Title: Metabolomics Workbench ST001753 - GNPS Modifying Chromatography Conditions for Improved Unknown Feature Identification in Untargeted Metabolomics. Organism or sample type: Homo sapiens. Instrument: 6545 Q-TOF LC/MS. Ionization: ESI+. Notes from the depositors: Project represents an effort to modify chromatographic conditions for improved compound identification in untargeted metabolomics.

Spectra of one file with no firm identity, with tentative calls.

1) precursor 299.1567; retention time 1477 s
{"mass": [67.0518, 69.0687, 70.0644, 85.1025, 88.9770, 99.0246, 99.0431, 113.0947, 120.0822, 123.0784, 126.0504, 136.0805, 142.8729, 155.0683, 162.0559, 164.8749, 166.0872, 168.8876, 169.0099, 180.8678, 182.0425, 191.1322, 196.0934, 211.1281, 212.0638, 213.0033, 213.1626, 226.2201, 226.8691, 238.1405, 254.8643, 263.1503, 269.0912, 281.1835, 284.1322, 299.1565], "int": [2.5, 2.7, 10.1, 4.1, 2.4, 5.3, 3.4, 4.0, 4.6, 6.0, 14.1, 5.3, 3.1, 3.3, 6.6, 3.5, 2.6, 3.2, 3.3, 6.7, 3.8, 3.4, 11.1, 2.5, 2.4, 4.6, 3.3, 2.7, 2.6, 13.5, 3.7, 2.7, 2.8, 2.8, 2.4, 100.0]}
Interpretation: Small ions: 70.0644 C4H8N+, 69.0687 C5H9+. Possible markers: 70.0644 (proline immonium). Formula: undetermined. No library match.

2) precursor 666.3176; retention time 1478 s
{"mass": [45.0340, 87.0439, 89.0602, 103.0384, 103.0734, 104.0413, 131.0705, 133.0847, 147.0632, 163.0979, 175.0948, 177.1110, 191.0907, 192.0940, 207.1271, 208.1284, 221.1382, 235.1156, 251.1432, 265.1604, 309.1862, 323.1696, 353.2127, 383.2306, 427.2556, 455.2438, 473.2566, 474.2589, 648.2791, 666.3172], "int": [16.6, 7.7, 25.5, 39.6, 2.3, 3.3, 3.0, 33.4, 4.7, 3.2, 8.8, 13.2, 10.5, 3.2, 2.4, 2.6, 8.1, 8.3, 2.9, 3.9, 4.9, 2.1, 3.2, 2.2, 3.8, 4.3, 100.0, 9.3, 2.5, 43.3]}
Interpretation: Likely formula C26H48O18 ([M+NH4]+, ion C26H52NO18+).
Chance of each structure for C26H48O18 [M+NH4]+: O=C(COCCOCCOCCOCCOCCOCCOCCOCCOCCO)OC1OC(C(=O)O)C(O)C(O)C1O (in silico), p=0.16; none of these, p=0.84

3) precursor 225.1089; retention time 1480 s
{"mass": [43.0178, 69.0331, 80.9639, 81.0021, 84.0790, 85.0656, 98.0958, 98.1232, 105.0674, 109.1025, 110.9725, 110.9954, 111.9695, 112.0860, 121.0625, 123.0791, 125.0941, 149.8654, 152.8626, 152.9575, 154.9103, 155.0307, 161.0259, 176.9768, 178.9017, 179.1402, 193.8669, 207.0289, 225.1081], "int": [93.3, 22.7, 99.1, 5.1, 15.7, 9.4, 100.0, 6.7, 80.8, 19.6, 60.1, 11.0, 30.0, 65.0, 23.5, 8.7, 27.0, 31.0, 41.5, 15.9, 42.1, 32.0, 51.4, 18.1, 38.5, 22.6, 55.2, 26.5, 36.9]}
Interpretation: Small ions: 85.0656 C5H9O+, 43.0178 C2H3O+. Formula: undetermined. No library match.

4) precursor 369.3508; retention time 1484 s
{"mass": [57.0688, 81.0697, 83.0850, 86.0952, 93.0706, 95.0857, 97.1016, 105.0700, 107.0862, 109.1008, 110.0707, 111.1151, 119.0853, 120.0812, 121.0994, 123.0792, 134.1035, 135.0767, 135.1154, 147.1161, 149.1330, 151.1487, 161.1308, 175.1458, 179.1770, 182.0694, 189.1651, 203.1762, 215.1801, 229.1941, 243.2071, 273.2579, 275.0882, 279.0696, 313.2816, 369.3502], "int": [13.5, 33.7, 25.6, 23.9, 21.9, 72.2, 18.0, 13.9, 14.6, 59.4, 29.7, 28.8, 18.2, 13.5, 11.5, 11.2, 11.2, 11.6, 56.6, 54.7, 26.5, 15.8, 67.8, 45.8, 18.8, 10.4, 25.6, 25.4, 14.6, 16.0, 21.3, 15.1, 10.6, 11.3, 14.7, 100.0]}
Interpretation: Small ions: 149.1330 C11H17+, 147.1161 C11H15+, 109.1008 C8H13+, 95.0857 C7H11+, 81.0697 C6H9+. Formula: undetermined. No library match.

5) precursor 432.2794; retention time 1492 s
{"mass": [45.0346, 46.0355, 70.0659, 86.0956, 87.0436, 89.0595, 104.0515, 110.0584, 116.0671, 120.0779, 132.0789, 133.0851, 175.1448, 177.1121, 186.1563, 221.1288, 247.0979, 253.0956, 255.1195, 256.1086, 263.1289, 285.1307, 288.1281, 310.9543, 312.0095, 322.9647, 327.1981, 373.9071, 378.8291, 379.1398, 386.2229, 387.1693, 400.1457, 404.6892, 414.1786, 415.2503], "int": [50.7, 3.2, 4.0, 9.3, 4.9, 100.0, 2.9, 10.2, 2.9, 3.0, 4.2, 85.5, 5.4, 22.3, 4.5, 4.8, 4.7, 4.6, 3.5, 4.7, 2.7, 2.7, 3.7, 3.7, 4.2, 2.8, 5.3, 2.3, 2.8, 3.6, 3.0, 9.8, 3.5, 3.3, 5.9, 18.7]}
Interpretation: Precursor loses NH3 to 415.2503. Fragment formulas: 415.2503 C18H39O10+, 327.1981 C14H31O8+, 177.1121 C8H17O4+, 133.0851 C6H13O3+, 89.0595 C4H9O2+, 45.0346 C2H5O+. Likely Nonaethylene glycol, OCCOCCOCCOCCOCCOCCOCCOCCOCCO (C18H38O10, [M+NH4]+).
Chance of each structure for C18H38O10 [M+NH4]+: Nonaethylene glycol, OCCOCCOCCOCCOCCOCCOCCOCCOCCO, p=0.77; none of these, p=0.23

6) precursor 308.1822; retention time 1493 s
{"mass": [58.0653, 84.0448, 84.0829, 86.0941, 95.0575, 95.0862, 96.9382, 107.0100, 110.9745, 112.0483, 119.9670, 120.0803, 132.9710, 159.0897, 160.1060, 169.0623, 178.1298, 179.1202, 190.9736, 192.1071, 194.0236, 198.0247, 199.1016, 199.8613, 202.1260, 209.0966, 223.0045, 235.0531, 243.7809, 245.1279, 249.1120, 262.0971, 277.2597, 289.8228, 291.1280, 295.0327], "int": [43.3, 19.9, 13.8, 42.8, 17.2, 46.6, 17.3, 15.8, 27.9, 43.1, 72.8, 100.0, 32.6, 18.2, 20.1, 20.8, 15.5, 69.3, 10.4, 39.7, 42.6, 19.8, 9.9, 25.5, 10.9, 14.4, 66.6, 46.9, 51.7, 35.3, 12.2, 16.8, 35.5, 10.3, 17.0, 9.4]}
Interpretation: Small ions: 95.0862 C7H11+, 84.0448 C4H6NO+, 58.0653 C3H8N+. Possible markers: 84.0448 (glutamate or glutamine fragment). Formula: undetermined. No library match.

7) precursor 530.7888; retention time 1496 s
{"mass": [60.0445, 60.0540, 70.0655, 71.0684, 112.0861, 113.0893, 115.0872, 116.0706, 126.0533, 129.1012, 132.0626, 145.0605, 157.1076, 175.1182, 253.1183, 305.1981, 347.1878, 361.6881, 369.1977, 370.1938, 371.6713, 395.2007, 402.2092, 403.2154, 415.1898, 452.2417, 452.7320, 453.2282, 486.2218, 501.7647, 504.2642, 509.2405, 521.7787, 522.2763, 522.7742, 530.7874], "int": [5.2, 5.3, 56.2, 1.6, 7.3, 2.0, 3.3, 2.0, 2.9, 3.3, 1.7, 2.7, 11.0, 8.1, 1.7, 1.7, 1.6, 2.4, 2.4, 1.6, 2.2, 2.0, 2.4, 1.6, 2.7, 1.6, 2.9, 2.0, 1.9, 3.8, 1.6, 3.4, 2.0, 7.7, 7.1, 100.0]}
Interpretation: Small ions: 115.0872 C5H11N2O+, 70.0655 C4H8N+, 60.0445 C2H6NO+. Possible markers: 70.0655 (proline immonium). Formula: undetermined. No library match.

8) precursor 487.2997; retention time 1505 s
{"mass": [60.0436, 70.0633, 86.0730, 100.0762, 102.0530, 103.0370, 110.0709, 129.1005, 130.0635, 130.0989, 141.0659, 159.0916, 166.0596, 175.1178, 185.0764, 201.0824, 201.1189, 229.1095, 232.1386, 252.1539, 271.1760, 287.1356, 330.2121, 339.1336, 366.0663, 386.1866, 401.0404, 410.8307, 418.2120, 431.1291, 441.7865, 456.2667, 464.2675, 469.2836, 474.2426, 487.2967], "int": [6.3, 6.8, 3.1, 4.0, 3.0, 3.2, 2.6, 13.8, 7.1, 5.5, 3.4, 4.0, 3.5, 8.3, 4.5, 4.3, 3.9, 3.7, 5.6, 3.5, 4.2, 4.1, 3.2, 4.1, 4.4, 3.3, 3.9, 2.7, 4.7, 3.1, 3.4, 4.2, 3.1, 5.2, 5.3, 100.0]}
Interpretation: Small ions: 100.0762 C5H10NO+, 60.0436 C2H6NO+. Formula: undetermined. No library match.

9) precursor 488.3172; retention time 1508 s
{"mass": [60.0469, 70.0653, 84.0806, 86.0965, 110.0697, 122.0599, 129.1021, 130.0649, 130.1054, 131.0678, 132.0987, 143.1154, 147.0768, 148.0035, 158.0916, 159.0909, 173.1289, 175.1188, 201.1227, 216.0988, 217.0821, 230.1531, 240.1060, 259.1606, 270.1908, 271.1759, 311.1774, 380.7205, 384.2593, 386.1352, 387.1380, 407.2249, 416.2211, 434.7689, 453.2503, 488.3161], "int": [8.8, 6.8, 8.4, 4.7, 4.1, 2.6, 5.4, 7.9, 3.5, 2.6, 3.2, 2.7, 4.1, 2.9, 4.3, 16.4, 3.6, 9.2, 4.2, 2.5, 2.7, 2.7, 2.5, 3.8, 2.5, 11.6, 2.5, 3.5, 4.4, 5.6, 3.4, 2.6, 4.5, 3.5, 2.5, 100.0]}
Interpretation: Small ions: 159.0909 C10H11N2+, 130.0649 C9H8N+, 86.0965 C5H12N+, 84.0806 C5H10N+, 70.0653 C4H8N+. Possible markers: 159.0909 (tryptophan immonium), 130.0649 (indole methylene), 86.0965 (leucine or isoleucine immonium). Formula: undetermined. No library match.

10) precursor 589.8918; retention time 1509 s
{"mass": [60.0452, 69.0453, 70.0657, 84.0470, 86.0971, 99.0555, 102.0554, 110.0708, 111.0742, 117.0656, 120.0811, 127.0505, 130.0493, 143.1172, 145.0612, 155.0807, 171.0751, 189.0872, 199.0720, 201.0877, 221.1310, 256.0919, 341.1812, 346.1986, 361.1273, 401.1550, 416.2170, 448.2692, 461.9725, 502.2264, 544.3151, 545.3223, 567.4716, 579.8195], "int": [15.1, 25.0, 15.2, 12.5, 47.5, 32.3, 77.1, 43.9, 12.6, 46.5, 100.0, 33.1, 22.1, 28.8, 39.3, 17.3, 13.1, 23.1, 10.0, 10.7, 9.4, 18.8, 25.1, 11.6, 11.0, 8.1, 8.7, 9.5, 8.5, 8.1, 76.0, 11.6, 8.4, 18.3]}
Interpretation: Small ions: 120.0811 C8H10N+, 102.0554 C4H8NO2+, 99.0555 C4H7N2O+, 86.0971 C5H12N+, 69.0453 C3H5N2+. Possible markers: 120.0811 (phenylalanine immonium), 86.0971 (leucine or isoleucine immonium). Formula: undetermined. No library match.

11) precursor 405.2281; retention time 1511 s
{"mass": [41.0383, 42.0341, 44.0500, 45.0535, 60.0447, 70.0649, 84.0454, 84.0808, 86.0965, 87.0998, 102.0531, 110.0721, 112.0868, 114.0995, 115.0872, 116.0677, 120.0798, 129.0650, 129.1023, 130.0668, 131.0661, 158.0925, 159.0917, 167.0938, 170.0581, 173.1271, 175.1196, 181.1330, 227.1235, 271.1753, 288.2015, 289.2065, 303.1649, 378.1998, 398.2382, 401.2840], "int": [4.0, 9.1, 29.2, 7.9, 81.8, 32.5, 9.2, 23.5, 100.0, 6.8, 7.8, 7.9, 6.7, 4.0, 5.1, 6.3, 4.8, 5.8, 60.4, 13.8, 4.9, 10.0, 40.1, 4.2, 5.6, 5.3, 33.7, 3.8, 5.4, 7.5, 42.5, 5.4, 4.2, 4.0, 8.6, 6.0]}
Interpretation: Small ions: 86.0965 C5H12N+, 84.0808 C5H10N+, 70.0649 C4H8N+, 60.0447 C2H6NO+, 44.0500 C2H6N+. Possible markers: 86.0965 (leucine or isoleucine immonium), 84.0808 (lysine or pipecolate immonium), 70.0649 (proline immonium). Formula: undetermined. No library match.

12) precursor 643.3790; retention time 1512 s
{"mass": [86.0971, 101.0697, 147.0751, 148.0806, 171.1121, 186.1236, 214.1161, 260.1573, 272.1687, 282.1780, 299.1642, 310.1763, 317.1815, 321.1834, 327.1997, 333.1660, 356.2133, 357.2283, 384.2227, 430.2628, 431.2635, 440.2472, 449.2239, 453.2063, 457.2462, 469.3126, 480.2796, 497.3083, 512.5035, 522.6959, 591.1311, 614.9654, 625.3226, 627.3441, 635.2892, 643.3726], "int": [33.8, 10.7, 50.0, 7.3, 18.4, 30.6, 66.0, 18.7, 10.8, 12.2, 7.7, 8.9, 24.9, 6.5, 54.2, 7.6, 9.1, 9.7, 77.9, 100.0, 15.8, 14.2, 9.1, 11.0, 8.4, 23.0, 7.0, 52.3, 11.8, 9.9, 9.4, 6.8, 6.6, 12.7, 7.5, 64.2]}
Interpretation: Small ions: 147.0751 C5H11N2O3+, 101.0697 C4H9N2O+, 86.0971 C5H12N+. Possible markers: 86.0971 (leucine or isoleucine immonium). Formula: undetermined. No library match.

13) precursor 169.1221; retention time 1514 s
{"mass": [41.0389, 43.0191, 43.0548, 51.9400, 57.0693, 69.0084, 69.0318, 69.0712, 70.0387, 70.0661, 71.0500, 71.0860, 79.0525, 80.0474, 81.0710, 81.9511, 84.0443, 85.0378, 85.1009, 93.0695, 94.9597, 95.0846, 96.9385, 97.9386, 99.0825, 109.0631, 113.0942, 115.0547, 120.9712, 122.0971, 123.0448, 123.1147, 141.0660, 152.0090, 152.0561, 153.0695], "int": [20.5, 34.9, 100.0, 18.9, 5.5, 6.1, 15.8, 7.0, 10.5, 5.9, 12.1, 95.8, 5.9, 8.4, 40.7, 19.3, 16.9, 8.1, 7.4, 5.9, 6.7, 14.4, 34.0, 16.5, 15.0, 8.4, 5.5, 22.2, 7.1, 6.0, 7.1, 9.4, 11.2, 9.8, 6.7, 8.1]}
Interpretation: Assigned ions: 71.0860 C5H11+, 43.0548 C3H7+, 41.0389 C3H5+. Likely formula C10H16O2 ([M+H]+, ion C10H17O2+).

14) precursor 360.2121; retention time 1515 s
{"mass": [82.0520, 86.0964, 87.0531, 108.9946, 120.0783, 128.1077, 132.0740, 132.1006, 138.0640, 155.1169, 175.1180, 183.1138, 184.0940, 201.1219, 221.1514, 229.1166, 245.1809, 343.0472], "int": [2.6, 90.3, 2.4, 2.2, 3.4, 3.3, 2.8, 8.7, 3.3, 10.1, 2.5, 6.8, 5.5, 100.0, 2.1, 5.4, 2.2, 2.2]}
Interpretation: Peaks explained: 229.1166 C10H17N2O4+, 201.1219 C9H17N2O3+, 183.1138 C9H15N2O2+, 155.1169 C8H15N2O+, 132.1006 C6H14NO2+, 86.0964 C5H12N+. [M+H]+ of C16H29N3O6; a weak lead is Asp-Ile-Ile, CCC(C)C(NC(=O)C(NC(=O)C(N)CC(=O)O)C(C)CC)C(=O)O or something close to it.

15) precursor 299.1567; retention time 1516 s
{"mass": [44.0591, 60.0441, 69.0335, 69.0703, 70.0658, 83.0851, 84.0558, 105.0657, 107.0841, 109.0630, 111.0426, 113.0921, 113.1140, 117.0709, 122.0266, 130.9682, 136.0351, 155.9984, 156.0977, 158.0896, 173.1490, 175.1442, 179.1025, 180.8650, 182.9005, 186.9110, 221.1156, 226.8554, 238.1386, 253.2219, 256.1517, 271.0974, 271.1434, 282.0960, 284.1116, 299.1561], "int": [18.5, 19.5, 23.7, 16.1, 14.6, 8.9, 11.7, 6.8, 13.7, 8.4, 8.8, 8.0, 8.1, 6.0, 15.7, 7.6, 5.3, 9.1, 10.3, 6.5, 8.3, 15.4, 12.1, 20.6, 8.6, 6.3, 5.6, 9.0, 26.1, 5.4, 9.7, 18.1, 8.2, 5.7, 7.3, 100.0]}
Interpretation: Precursor loses HNCO to 256.1517. Small ions: 117.0709 C9H9+, 83.0851 C6H11+, 70.0658 C4H8N+, 69.0703 C5H9+, 60.0441 C2H6NO+. Possible markers: 70.0658 (proline immonium). Formula: undetermined. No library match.

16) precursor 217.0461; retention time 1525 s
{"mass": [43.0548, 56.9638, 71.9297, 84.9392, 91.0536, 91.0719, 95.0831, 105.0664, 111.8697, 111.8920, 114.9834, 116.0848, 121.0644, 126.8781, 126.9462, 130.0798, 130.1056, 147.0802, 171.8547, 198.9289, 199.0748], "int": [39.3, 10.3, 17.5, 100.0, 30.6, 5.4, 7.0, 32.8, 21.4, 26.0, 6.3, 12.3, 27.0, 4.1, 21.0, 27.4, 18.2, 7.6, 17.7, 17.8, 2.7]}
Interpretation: Small ions: 91.0536 C7H7+, 43.0548 C3H7+. Possible markers: 91.0536 (benzyl or tropylium). Formula: undetermined. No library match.
